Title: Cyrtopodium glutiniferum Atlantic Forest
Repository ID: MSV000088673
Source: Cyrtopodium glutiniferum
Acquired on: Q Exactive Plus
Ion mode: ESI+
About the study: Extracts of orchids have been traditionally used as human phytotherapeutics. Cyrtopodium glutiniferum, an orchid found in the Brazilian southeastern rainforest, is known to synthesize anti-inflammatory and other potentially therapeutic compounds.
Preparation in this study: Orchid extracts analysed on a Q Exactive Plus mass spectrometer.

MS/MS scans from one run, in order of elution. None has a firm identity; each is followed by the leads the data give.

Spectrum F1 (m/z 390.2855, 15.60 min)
[149.0238,1.00] "C8H5O3+"
[71.0863,0.14] "C5H11+"
[167.0345,0.13] "C8H7O4+"
[327.2162,0.08]
[291.1977,0.06] "C18H27O3+"
[57.0708,0.06] "C4H9+"
[109.0652,0.05] "C7H9O+"
[309.2054,0.03]
Best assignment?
Tentative composition C20H40NO6+. The call may need more than this one scan.

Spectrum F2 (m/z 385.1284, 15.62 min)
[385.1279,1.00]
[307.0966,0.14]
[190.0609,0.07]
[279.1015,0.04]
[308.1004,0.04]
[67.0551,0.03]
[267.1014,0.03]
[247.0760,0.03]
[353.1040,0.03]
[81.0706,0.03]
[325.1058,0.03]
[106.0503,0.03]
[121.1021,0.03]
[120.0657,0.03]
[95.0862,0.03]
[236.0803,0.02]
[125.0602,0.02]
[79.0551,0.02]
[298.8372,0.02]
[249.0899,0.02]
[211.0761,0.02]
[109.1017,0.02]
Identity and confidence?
Neutral losses: CH4O to 353.1040. Fragments with one fitting formula: 125.0602 C7H9O2+, 121.1021 C9H13+, 120.0657 C4H10NO3+, 109.1017 C8H13+, 106.0503 C3H8NO3+, 95.0862 C7H11+, 81.0706 C6H9+, 79.0551 C6H7+. No confident formula. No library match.

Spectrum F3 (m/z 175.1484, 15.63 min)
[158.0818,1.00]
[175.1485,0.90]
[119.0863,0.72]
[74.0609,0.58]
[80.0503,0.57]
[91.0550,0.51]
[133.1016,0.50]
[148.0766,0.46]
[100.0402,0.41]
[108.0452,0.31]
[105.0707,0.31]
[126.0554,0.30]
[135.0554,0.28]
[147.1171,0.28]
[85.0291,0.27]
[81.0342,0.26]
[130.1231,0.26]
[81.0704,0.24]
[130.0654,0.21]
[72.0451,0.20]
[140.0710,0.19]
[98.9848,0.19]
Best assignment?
Neutral losses: C2H4 to 147.1171, C3H6 to 133.1016, C4H8 to 119.0863. Fragments with one fitting formula: 133.1016 C10H13+, 119.0863 C9H11+, 105.0707 C8H9+, 91.0550 C7H7+, 81.0704 C6H9+. Commonly read as 91.0550 (benzyl or tropylium), though other structures fit. No confident formula. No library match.

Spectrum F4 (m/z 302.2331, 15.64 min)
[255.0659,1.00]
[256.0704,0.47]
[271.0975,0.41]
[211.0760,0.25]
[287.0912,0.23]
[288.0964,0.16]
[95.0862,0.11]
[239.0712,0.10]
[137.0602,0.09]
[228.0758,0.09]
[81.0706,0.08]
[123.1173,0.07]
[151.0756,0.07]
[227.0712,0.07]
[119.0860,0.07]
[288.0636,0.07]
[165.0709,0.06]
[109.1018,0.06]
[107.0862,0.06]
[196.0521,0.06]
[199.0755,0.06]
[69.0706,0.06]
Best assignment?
Tentative composition C16H32NO4+. Another ion of the same compound would help confirm this. Some main peaks are unassigned, so the spectrum may be mixed.

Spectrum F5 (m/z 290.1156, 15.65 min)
[290.1160,1.00] "C17H17NNaO2+ (precursor)"
[273.1860,0.10]
[81.0707,0.06] "C6H9+"
[119.0859,0.06] "C9H11+"
[95.0862,0.05] "C7H11+"
[272.1293,0.05]
[109.0653,0.05] "C7H9O+"
[145.1015,0.05] "C11H13+"
[107.0497,0.05] "C7H7O+"
[131.0858,0.05] "C10H11+"
[107.0860,0.04] "C8H11+"
[91.0550,0.04] "C7H7+"
[93.0704,0.04] "C7H9+"
[105.0703,0.04] "C8H9+"
[67.0550,0.04] "C5H7+"
[79.0550,0.04] "C6H7+"
[149.0967,0.04] "C10H13O+"
[165.0914,0.04] "C10H13O2+"
[95.0499,0.03] "C6H7O+"
[133.1018,0.03] "C10H13+"
[135.0808,0.02] "C9H11O+"
[161.0968,0.02] "C11H13O+"
Identity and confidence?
Composition C17H17NNaO2+; not identified further. Class: Cinnamic acids and derivatives. Another ion of the same compound would help confirm this.

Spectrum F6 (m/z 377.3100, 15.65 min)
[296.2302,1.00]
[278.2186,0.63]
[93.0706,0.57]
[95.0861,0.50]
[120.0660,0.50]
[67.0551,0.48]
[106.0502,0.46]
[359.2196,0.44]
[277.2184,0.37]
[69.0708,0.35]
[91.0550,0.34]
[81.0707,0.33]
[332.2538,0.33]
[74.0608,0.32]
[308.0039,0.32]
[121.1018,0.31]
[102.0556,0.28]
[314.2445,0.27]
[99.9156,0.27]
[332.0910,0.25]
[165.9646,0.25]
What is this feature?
Tentative composition C20H42NO5+. What was isolated is the M+1 isotope of that ion.

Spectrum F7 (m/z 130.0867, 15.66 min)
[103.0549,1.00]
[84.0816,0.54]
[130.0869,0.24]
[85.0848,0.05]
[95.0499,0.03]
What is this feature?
Likely formula C6H11NO2 ([M+H]+, ion C6H12NO2+). Some main peaks are unassigned, so the spectrum may be mixed.

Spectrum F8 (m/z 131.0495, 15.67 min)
[103.0549,1.00] "C8H7+"
[131.0497,0.38] "C9H7O+ (precursor)"
[104.0583,0.15]
[86.0972,0.07]
[85.0849,0.05]
[73.0293,0.04]
[114.0558,0.02]
[84.0817,0.02]
[86.0607,0.02]
What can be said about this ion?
Composition C9H7O+; not identified further. This scan alone may not settle the call.
